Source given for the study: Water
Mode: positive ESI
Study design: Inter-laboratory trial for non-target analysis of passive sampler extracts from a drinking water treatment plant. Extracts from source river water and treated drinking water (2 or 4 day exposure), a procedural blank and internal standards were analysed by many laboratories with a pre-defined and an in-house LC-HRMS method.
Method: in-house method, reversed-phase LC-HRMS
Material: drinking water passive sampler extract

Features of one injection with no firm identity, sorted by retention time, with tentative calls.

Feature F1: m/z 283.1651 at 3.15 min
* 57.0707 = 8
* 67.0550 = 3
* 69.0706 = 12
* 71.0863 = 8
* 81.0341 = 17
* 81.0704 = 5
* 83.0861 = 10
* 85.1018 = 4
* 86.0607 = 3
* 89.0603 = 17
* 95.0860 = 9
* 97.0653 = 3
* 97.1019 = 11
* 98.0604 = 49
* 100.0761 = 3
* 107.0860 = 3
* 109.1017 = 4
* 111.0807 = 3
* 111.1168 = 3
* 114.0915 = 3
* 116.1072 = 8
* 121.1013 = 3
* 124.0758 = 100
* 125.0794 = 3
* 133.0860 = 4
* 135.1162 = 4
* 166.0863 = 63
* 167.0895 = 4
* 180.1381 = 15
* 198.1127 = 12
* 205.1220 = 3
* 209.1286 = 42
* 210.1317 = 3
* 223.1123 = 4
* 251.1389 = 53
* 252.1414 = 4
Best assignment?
Ion formula probably C14H23N2O4+. The call may need more than this one scan.
Peak formulas, by exact mass: m/z 57.0707 C4H9+; m/z 69.0706 C5H9+; m/z 71.0863 C5H11+; m/z 81.0341 C5H5O+; m/z 81.0704 C6H9+; m/z 83.0861 C6H11+; m/z 95.0860 C7H11+; m/z 97.1019 C7H13+; m/z 98.0604 C5H8NO+; m/z 116.1072 C6H14NO+; m/z 124.0758 C7H10NO+; m/z 166.0863 C9H12NO2+; m/z 180.1381 C11H18NO+; m/z 198.1127 C10H16NO3+; m/z 209.1286 C11H17N2O2+; m/z 251.1389 C13H19N2O3+

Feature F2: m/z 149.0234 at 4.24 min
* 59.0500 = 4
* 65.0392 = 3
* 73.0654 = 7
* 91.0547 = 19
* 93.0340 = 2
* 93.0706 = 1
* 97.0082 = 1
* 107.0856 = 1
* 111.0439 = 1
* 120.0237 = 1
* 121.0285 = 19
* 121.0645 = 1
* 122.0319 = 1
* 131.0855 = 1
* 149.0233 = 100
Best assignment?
Ion formula C8H5O3+; adduct and structure open. May be an in-source fragment.

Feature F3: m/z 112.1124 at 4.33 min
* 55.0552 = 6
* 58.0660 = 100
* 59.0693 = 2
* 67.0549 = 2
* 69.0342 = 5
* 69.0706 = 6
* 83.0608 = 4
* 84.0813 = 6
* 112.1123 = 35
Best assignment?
Ion formula probably C7H14N+. The call may need more than this one scan.
Peak formulas, by exact mass: m/z 55.0552 C4H7+; m/z 58.0660 C3H8N+; m/z 69.0706 C5H9+; m/z 84.0813 C5H10N+; m/z 112.1123 precursor
Candidates for C7H14N [M]+, with the chance of each: 1,1-dimethyl-3,6-dihydro-2H-pyridin-1-ium, C[N+]1(C)CC=CCC1 22%; none of these 78%

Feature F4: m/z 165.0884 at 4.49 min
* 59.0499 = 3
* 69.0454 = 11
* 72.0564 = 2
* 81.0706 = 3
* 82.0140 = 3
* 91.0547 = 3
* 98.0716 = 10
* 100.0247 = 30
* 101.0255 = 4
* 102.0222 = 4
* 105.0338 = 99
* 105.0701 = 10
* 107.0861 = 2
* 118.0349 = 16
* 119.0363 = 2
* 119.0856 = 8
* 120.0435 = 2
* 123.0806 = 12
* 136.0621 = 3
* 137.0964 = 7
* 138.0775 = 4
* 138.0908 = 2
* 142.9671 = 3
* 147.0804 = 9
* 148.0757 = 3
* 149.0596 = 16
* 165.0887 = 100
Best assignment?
Ion formula probably C6H9N6+. The call may need more than this one scan. Much of the strong signal is not assigned to this ion.

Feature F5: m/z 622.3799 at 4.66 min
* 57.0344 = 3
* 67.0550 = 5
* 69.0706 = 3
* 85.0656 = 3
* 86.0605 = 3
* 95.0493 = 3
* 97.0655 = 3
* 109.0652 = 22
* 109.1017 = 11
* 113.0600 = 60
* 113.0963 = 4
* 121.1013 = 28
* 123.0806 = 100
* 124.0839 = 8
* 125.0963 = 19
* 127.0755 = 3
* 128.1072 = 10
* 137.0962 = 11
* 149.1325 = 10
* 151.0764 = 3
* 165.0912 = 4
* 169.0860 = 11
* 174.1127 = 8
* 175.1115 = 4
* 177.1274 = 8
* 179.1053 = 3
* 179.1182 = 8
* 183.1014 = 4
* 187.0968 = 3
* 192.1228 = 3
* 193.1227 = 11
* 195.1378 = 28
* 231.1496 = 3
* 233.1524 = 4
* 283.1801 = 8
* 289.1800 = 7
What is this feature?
Low-mass fragments fit 174.1127 C8H16NO3+, 169.0860 C9H13O3+, 149.1325 C11H17+, 137.0962 C9H13O+, 128.1072 C7H14NO+, 125.0963 C8H13O+, 123.0806 C8H11O+, 121.1013 C9H13+, 113.0600 C6H9O2+, 109.1017 C8H13+, 109.0652 C7H9O+.

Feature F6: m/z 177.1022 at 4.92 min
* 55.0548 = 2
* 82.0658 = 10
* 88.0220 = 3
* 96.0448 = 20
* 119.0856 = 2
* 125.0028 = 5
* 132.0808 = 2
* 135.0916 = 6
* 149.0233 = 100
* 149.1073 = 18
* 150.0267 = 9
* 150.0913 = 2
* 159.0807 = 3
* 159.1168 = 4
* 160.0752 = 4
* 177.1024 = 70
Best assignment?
Ion formula probably C10H13N2O+.

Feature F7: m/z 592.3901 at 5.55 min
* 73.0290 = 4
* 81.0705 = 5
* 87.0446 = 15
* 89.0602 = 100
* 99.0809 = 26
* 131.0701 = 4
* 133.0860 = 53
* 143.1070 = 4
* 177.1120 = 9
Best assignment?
C26H58NO13+; most likely C26H54O13 as [M+NH4]+. No structure assigned. Likely class: Organooxygen compounds.
Peak formulas, by exact mass: m/z 73.0290 C3H5O2+; m/z 81.0705 C6H9+; m/z 87.0446 C4H7O2+; m/z 89.0602 C4H9O2+; m/z 99.0809 C6H11O+; m/z 131.0701 C6H11O3+; m/z 133.0860 C6H13O3+; m/z 177.1120 C8H17O4+
Candidates for C26H54O13 [M+NH4]+, with the chance of each: CCOCCOCCOCCOCCOCCOCCOCCOCCOCCOCCOCCOCCO 16%; OCCOCCOCCOCCOCCOCCCCOCCOCCOCCOCCOCCOCCO 9%; none of these 75%

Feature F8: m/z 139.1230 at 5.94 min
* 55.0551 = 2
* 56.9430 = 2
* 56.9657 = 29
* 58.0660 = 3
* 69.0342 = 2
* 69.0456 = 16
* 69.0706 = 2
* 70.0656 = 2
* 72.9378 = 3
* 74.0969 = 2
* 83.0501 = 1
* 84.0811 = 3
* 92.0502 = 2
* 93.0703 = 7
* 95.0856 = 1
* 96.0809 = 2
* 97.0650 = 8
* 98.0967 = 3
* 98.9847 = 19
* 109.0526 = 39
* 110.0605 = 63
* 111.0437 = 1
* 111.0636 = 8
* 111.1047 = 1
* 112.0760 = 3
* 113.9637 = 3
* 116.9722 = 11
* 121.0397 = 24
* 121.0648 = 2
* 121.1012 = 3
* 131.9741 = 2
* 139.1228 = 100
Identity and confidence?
Ion formula probably C8H15N2+. The call may need more than this one scan. Much of the strong signal is not assigned to this ion.

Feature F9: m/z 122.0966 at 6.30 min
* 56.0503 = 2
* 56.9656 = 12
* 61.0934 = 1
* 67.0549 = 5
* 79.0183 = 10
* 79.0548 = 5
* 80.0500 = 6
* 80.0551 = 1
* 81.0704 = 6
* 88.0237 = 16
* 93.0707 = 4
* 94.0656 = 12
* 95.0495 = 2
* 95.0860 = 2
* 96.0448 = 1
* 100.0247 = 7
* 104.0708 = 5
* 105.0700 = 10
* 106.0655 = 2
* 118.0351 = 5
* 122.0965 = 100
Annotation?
Ion formula probably C8H12N+. The call may need more than this one scan.
Peak formulas, by exact mass: m/z 56.0503 C3H6N+; m/z 67.0549 C5H7+; m/z 79.0548 C6H7+; m/z 80.0500 C5H6N+; m/z 81.0704 C6H9+; m/z 93.0707 C7H9+; m/z 94.0656 C6H8N+; m/z 95.0860 C7H11+; m/z 105.0700 C8H9+; m/z 106.0655 C7H8N+; m/z 122.0965 precursor

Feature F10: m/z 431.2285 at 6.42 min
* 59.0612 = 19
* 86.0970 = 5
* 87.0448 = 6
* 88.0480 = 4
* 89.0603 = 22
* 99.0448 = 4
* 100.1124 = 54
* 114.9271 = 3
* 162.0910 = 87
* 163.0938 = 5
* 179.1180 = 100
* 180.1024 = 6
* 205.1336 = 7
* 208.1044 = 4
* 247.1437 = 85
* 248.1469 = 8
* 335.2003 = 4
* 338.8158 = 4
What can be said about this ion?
Candidate ion formulas, none certain: C22H31N4O5+ 0.35. Low-mass fragments fit 162.0910 C10H12NO+, 100.1124 C6H14N+.

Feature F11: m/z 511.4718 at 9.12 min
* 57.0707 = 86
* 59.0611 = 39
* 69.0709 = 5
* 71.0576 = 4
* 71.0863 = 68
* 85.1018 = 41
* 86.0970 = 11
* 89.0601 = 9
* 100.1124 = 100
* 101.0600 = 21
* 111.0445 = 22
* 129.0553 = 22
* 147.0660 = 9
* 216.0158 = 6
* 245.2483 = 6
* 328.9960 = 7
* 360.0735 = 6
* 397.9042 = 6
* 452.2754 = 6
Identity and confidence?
Low-mass fragments fit 111.0445 C6H7O2+, 101.0600 C5H9O2+, 100.1124 C6H14N+, 89.0601 C4H9O2+.

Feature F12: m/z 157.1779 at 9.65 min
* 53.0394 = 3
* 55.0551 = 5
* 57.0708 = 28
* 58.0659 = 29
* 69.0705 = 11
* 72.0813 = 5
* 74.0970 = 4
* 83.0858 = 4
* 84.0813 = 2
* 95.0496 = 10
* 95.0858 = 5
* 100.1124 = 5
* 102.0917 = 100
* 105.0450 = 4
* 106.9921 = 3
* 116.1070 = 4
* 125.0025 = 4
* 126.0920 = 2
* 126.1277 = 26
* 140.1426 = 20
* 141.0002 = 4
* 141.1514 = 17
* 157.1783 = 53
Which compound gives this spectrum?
Ion formula C10H22N+; adduct and structure open. The selected precursor is its M+1 isotope peak.

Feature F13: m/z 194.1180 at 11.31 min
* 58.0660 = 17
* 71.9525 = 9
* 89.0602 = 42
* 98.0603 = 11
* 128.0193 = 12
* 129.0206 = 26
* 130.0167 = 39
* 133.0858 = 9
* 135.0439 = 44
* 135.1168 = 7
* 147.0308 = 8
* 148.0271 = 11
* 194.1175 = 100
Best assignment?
Mass differences fit C3H9N to 135.0439. Low-mass fragments fit 135.1168 C10H15+, 98.0603 C5H8NO+, 89.0602 C4H9O2+. Commonly read as 89.0602 (polyethylene glycol unit), though other structures fit.

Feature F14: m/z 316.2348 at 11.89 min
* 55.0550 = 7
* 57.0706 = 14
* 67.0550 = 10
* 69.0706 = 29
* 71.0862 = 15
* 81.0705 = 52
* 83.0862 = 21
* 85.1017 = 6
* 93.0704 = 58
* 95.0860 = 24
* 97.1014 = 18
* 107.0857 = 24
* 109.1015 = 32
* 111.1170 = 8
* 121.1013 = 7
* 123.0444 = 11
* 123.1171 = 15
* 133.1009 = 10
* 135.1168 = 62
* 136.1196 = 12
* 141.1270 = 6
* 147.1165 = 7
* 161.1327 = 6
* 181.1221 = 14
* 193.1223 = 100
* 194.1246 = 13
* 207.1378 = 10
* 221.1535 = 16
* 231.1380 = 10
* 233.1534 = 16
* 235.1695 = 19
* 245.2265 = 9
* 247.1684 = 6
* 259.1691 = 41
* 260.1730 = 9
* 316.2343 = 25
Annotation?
C21H31O2+; most likely C21H30O2 as [M+H]+. No structure assigned. The selected precursor is its M+1 isotope peak.

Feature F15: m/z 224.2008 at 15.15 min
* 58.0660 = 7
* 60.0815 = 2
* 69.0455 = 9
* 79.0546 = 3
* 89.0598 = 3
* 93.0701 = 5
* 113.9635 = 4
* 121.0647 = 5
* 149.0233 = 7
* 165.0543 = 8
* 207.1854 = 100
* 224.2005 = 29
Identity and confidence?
Low-mass fragments fit 93.0701 C7H9+.

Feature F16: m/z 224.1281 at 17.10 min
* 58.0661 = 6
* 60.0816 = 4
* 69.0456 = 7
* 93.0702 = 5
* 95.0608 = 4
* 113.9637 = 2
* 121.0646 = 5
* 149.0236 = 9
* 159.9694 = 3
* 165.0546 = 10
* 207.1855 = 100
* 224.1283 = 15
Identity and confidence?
Ion formula probably C12H18NO3+. The call may need more than this one scan. Much of the strong signal is not assigned to this ion.
